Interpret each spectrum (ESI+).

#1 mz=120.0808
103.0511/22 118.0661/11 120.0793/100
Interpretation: Composition C8H10N+; not identified further. A better scan would help confirm this. RT = 0.5 min

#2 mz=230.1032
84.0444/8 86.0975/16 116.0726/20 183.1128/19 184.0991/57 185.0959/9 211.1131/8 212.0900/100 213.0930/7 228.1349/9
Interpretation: Ion formula probably C10H16NO5+. A better scan would help confirm this. RT = 0.8 min

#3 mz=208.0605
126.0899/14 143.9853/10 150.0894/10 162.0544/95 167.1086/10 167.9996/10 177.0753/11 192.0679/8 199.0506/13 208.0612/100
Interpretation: Likely formula C10H9NO4 ([M+H]+, ion C10H10NO4+). RT = 1.4 min.
Possible structures for C10H9NO4 [M+H]+ (probability): 6,8-dihydroxy-3,4-dihydroisoquinoline-3-carboxylic acid, O=C(O)C1Cc2cc(O)cc(O)c2C=N1: 10% | none of these: 90%
Peak assignments: 208.0612: C10H10NO4+ precursor | 162.0544: C9H8NO2+ loss of CH2O2

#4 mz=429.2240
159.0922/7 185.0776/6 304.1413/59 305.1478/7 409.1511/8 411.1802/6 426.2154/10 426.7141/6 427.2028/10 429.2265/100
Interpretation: No confident formula. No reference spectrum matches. RT = 2.6 min

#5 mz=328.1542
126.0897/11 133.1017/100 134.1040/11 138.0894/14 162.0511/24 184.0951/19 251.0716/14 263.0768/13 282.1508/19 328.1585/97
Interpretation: Small ions: 133.1017 C10H13+. No confident formula. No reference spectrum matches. RT = 2.7 min

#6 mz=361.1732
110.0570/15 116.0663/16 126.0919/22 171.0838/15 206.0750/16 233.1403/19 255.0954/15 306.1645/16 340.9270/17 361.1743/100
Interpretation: Ion formula probably C17H26N2NaO5+. This ion alone may not settle the call. RT = 2.7 min

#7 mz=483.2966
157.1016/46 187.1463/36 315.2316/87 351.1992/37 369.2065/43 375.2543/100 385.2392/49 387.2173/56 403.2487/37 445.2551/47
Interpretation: Small ions: 157.1016 C12H13+. No confident formula. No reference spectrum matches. RT = 2.9 min

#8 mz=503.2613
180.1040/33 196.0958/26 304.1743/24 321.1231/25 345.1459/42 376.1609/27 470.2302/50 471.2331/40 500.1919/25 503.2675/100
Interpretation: Losses from the precursor: CH4O to 471.2331. No confident formula. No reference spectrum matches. RT = 2.9 min

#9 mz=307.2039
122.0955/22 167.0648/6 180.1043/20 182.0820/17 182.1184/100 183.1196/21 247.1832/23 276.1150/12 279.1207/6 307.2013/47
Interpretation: Likely formula C17H26N2O3 ([M+H]+, ion C17H27N2O3+). A better scan would help confirm this. RT = 3.0 min.
Peak assignments: 307.2013: C17H27N2O3+ precursor | 182.1184: C10H16NO2+ | 182.0820: C9H12NO3+ | 122.0955: C8H12N+

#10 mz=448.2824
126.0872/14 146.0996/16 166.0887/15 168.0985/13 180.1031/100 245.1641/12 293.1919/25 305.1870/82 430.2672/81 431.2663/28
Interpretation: Ion formula probably C24H38N3O5+. A better scan would help confirm this. RT = 3.0 min.
Peak assignments: 430.2672: C24H36N3O4+ loss of H2O | 305.1870: C17H25N2O3+ | 245.1641: C15H21N2O+ | 168.0985: C4H14N3O4+

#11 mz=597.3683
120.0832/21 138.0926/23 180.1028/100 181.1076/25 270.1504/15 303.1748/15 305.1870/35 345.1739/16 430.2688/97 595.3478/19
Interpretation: [M+H]+ of C33H48N4O6; best candidate, uncertain: Stercobilinogen, CCC1C(=O)NC(Cc2[nH]c(Cc3[nH]c(CC4NC(=O)C(C)C4CC)c(C)c3CCC(=O)O)c(CCC(=O)O)c2C)C1C. A better scan would help confirm this. RT = 3.2 min.
Possible structures for C33H48N4O6 [M+H]+ (probability): Stercobilinogen, CCC1C(=O)NC(Cc2[nH]c(Cc3[nH]c(CC4NC(=O)C(C)C4CC)c(C)c3CCC(=O)O)c(CCC(=O)O)c2C)C1C: 55% | none of these: 45%
Peak assignments: 430.2688: C24H36N3O4+ | 345.1739: C23H23NO2+• | 305.1870: C17H25N2O3+ | 303.1748: C22H23O+ | 270.1504: C17H20NO2+ | 180.1028: C10H14NO2+

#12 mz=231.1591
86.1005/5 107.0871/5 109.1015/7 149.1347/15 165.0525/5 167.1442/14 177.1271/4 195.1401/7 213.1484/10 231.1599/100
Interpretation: Likely formula C12H22O4 ([M+H]+, ion C12H23O4+). RT = 3.2 min

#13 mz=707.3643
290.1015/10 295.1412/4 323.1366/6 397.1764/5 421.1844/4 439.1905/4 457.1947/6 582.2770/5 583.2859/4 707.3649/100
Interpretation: No confident formula. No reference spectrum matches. RT = 3.2 min

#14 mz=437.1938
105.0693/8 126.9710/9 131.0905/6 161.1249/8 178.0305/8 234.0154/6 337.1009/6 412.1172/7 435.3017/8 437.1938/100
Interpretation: Ion formula probably C24H30NaO6+. A better scan would help confirm this. RT = 4.0 min

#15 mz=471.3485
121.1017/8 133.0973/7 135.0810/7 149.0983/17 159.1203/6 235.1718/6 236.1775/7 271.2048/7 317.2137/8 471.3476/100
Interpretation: Composition C30H47O4+; not identified further. RT = 5.1 min
